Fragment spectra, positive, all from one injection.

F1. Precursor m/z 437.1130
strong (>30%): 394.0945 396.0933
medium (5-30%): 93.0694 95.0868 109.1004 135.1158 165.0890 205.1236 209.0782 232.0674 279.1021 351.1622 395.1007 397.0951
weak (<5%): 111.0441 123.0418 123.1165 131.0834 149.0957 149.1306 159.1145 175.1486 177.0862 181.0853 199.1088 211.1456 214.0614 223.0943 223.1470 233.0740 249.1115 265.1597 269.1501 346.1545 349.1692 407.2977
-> Best ion formula, uncertain: C23H23ClNaO5+. This ion alone may not settle the call. Retention time: 343 s.

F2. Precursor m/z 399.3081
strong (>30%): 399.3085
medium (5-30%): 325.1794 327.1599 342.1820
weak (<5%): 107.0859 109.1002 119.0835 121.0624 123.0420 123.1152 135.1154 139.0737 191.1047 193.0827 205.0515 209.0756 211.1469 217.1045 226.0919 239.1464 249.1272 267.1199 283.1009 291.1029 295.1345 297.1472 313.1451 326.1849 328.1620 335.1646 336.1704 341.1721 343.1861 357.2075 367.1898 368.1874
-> Ion formula C21H44NaO5+; adduct and structure open. This ion alone may not settle the call. Retention time: 349 s.

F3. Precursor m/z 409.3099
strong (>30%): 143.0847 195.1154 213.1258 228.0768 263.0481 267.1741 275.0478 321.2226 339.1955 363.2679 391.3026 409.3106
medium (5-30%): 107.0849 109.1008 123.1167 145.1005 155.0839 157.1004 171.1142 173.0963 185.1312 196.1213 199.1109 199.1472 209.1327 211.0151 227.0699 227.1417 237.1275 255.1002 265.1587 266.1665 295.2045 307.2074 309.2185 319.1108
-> Best ion formula, uncertain: C28H41O2+. Class: Steroids and steroid derivatives. Confidence 0.88. Retention time: 350 s.
Chance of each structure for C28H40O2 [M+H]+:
- Ganodermaside B, CC(C)C(C)C=CC(C)C1CC(O)C2=C3C=CC4=CC(=O)CCC4(C)C3CCC21C (19%)
- none of these (81%)
Annotated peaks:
- m/z 107.0849 C8H11+
- m/z 109.1008 C8H13+
- m/z 123.1167 C9H15+
- m/z 143.0847 C11H11+
- m/z 145.1005 C11H13+
- m/z 155.0839 C12H11+
- m/z 157.1004 C12H13+
- m/z 173.0963 C12H13O+
- m/z 185.1312 C14H17+
- m/z 195.1154 C15H15+
- m/z 199.1109 C14H15O+
- m/z 199.1472 C15H19+
- m/z 213.1258 C15H17O+ (C13H24O lost)
- m/z 227.1417 C16H19O+ (C12H22O lost)
- m/z 237.1275 C17H17O+ (C11H24O lost)
- m/z 265.1587 C19H21O+ (C9H20O lost)
- m/z 266.1665 C19H22O+•
- m/z 267.1741 C19H23O+ (C9H18O lost)
- m/z 295.2045 C21H27O+ (C7H14O lost)
- m/z 309.2185 C22H29O+ (C6H12O lost)
- m/z 363.2679 C26H35O+ (C2H6O lost)
- m/z 409.3106 C28H41O2+ precursor

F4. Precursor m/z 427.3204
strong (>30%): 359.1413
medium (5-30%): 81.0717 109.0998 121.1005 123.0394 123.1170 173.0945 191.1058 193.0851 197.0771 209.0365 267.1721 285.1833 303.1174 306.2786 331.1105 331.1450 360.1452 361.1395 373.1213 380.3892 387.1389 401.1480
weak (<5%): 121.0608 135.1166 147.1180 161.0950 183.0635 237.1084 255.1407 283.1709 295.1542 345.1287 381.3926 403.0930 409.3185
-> Best ion formula, uncertain: C28H43O3+. Some main peaks are unassigned, so the spectrum may be mixed. Retention time: 352 s.

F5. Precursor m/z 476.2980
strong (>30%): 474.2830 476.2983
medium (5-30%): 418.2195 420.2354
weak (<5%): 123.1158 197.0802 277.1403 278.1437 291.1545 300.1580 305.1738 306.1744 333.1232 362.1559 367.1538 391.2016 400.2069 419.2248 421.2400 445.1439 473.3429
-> Best ion formula, uncertain: C25H43NNaO6+. A better scan would help confirm this. Retention time: 353 s.

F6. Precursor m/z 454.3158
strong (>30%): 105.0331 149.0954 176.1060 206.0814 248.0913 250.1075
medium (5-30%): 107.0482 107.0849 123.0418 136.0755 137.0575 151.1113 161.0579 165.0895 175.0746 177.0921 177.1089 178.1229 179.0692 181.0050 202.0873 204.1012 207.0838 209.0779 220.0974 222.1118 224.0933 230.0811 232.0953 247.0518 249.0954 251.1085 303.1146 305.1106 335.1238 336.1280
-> Best ion formula, uncertain: C25H44NO6+. This ion alone may not settle the call. Retention time: 353 s.

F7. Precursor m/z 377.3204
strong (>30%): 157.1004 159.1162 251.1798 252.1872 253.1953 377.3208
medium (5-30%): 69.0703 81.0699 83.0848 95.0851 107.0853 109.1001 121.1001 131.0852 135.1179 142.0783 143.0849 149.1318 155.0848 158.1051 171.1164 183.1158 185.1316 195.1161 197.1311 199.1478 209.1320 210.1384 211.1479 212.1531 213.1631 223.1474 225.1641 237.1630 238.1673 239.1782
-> Best ion formula, uncertain: C28H41+. Confidence 0.75. Retention time: 355 s.
Annotated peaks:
- m/z 69.0703 C5H9+
- m/z 81.0699 C6H9+
- m/z 83.0848 C6H11+
- m/z 95.0851 C7H11+
- m/z 107.0853 C8H11+
- m/z 109.1001 C8H13+
- m/z 121.1001 C9H13+
- m/z 131.0852 C10H11+
- m/z 143.0849 C11H11+
- m/z 149.1318 C11H17+
- m/z 155.0848 C12H11+
- m/z 157.1004 C12H13+
- m/z 159.1162 C12H15+
- m/z 171.1164 C13H15+
- m/z 183.1158 C14H15+ (C14H26 lost)
- m/z 185.1316 C14H17+ (C14H24 lost)
- m/z 195.1161 C15H15+ (C13H26 lost)
- m/z 197.1311 C15H17+ (C13H24 lost)
- m/z 199.1478 C15H19+ (C13H22 lost)
- m/z 209.1320 C16H17+ (C12H24 lost)
- m/z 211.1479 C16H19+ (C12H22 lost)
- m/z 213.1631 C16H21+ (C12H20 lost)
- m/z 223.1474 C17H19+ (C11H22 lost)
- m/z 237.1630 C18H21+ (C10H20 lost)
- m/z 239.1782 C18H23+ (C10H18 lost)
- m/z 252.1872 C19H24+•
- m/z 377.3208 C28H41+ precursor

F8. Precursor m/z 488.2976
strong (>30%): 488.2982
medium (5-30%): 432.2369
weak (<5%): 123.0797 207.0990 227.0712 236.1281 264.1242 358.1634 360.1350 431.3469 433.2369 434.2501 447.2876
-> Best ion formula, uncertain: C26H43NNaO6+. A better scan would help confirm this. Retention time: 359 s.

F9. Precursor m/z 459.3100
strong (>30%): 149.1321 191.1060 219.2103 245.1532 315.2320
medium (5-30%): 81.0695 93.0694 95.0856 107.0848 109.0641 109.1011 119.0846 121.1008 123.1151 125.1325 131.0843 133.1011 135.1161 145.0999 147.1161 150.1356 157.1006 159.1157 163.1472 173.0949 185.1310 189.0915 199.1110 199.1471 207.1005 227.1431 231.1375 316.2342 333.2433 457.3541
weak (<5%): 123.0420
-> Ion C28H43O5+, likely [M+H]+ of C28H42O5; structure open. Confidence 0.84. Retention time: 359 s.
Chance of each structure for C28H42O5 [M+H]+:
- Chaxine B, CC(C)C(C)C=CC(C)C1CCC2C(=CC(=O)OC3(C)CCC(O)CC3=O)C(=O)CCC21C (19%)
- none of these (81%)
Annotated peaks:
- m/z 81.0695 C6H9+
- m/z 93.0694 C7H9+
- m/z 95.0856 C7H11+
- m/z 107.0848 C8H11+
- m/z 109.0641 C7H9O+
- m/z 109.1011 C8H13+
- m/z 119.0846 C9H11+
- m/z 121.1008 C9H13+
- m/z 125.1325 C9H17+
- m/z 131.0843 C10H11+
- m/z 133.1011 C10H13+
- m/z 135.1161 C10H15+
- m/z 145.0999 C11H13+
- m/z 147.1161 C11H15+
- m/z 149.1321 C11H17+
- m/z 157.1006 C12H13+
- m/z 159.1157 C12H15+
- m/z 163.1472 C12H19+
- m/z 173.0949 C12H13O+
- m/z 185.1310 C14H17+
- m/z 191.1060 C12H15O2+
- m/z 199.1110 C14H15O+
- m/z 199.1471 C15H19+
- m/z 207.1005 C12H15O3+
- m/z 219.2103 C16H27+
- m/z 227.1431 C16H19O+
- m/z 231.1375 C15H19O2+
- m/z 245.1532 C16H21O2+
- m/z 315.2320 C21H31O2+ (C7H12O3 lost)

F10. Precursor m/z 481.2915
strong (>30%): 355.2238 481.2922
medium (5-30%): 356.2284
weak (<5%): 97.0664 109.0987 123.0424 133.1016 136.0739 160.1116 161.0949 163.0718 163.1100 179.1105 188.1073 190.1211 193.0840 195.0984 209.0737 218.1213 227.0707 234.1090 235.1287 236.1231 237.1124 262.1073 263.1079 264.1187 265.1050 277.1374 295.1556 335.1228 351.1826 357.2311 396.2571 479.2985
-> Best ion formula, uncertain: C28H42NaO5+. Confidence 0.56. Retention time: 359 s.
Chance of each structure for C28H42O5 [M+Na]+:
- Chaxine B, CC(C)C(C)C=CC(C)C1CCC2C(=CC(=O)OC3(C)CCC(O)CC3=O)C(=O)CCC21C (17%)
- none of these (83%)

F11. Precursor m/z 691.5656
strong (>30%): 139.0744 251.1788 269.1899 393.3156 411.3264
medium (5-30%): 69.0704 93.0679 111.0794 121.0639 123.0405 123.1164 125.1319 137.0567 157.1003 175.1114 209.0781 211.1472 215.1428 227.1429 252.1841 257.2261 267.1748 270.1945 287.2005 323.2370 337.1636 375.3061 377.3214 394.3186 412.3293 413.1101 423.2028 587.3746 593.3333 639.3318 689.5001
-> By mass alone: 157.1003 C12H13+, 125.1319 C9H17+, 123.1164 C9H15+. No formula scored well. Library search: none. Retention time: 363 s.

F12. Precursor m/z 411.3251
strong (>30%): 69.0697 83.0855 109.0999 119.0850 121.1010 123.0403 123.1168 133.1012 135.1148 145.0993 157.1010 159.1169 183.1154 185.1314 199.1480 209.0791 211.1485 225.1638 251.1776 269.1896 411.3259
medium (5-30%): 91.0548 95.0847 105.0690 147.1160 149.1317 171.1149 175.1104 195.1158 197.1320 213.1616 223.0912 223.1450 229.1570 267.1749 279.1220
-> Best ion formula, uncertain: C28H43O2+. Confidence 0.86. Retention time: 365 s.
Chance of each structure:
- 1alpha,25-dihydroxyvitamin D2, C=C1C(=CC=C2CCCC3(C)C2CCC3C(C)C=CC(C)C(C)(C)O)CC(O)CC1O as [M+H-H2O]+ (30%)
- C=C(C=CC(C)C1CCC2C3=CC=C4C(O)C(O)CCC4(C)C3CCC21C)C(C)C as [M+H]+ (4%)
- none of these (66%)
Annotated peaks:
- m/z 69.0697 C5H9+
- m/z 83.0855 C6H11+
- m/z 91.0548 C7H7+
- m/z 95.0847 C7H11+
- m/z 105.0690 C8H9+
- m/z 109.0999 C8H13+
- m/z 119.0850 C9H11+
- m/z 121.1010 C9H13+
- m/z 123.1168 C9H15+
- m/z 133.1012 C10H13+
- m/z 147.1160 C11H15+
- m/z 149.1317 C11H17+
- m/z 157.1010 C12H13+
- m/z 159.1169 C12H15+
- m/z 175.1104 C12H15O+
- m/z 183.1154 C14H15+
- m/z 185.1314 C14H17+
- m/z 195.1158 C15H15+
- m/z 197.1320 C15H17+
- m/z 199.1480 C15H19+
- m/z 225.1638 C17H21+ (C11H22O2 lost)
- m/z 229.1570 C16H21O+ (C12H22O lost)
- m/z 251.1776 C19H23+ (C9H20O2 lost)
- m/z 269.1896 C19H25O+ (C9H18O lost)
- m/z 411.3259 C28H43O2+ precursor

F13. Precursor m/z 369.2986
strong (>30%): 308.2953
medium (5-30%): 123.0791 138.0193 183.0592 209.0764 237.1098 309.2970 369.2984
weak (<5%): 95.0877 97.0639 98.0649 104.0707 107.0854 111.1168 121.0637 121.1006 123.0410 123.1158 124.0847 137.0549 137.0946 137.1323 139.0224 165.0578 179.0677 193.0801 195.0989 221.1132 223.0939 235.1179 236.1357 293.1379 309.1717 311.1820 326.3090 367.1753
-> Best ion formula, uncertain: C22H41O4+. A better scan would help confirm this. Retention time: 369 s.

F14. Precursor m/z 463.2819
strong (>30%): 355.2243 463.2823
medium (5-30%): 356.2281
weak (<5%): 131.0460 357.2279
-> Ion C28H40NaO4+, likely [M+Na]+ of C28H40O4; structure open. Confidence 0.76. Retention time: 377 s.
Chance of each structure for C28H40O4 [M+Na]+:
- Jiangxienone, CC(C)C(C)C=CC(C)C1CCC2C(=CC(=O)OC3(C)CCC=CC3=O)C(=O)CCC21C (48%)
- none of these (52%)

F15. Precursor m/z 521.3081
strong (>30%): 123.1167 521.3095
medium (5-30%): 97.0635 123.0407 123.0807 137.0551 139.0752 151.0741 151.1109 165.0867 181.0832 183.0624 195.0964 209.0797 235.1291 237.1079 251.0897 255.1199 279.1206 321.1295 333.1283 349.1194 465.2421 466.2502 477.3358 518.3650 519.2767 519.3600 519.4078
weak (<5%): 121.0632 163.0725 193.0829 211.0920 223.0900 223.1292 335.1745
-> Precursor loses C4H8 to 465.2421. By mass alone: 139.0752 C8H11O2+, 123.1167 C9H15+. No formula scored well. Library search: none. Retention time: 380 s.

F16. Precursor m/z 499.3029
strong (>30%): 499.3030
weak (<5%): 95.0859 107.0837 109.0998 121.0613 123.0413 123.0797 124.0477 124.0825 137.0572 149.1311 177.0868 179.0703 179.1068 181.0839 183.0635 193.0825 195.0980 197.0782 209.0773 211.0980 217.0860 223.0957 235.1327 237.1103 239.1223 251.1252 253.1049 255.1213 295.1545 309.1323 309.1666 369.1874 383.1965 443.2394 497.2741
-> Best ion formula, uncertain: C28H44NaO6+. Confidence 0.69. Retention time: 383 s.
Annotated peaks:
- m/z 95.0859 C7H11+
- m/z 109.0998 C8H13+
- m/z 121.0613 C6H10NaO+
- m/z 123.0413 C5H8NaO2+
- m/z 123.0797 C8H11O+
- m/z 137.0572 C6H10NaO2+
- m/z 149.1311 C11H17+
- m/z 179.0703 C10H11O3+
- m/z 179.1068 C11H15O2+
- m/z 183.0635 C9H11O4+
- m/z 193.0825 C9H14NaO3+
- m/z 195.0980 C9H16NaO3+
- m/z 197.0782 C8H14NaO4+
- m/z 209.0773 C9H14NaO4+
- m/z 217.0860 C13H13O3+
- m/z 223.0957 C12H15O4+
- m/z 235.1327 C14H19O3+
- m/z 237.1103 C13H17O4+
- m/z 251.1252 C12H20NaO4+
- m/z 253.1049 C13H17O5+
- m/z 255.1213 C13H19O5+
- m/z 309.1323 C16H21O6+ (C12H23Na lost)
- m/z 309.1666 C15H26NaO5+ (C13H18O lost)
- m/z 443.2394 C24H36NaO6+ (C4H8 lost)
- m/z 499.3030 C28H44NaO6+ precursor

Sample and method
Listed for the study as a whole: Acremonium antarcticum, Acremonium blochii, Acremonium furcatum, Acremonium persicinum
Instrument: impact HD
Preparation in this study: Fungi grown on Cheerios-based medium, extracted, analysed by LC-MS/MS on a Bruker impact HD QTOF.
Medium: Cheerios-based medium
Method: LC-MS/MS, Bruker impact HD
Study: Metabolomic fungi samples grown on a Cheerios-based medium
Tags: Metabolomic, fungi, Microbes, Cheerios
MassIVE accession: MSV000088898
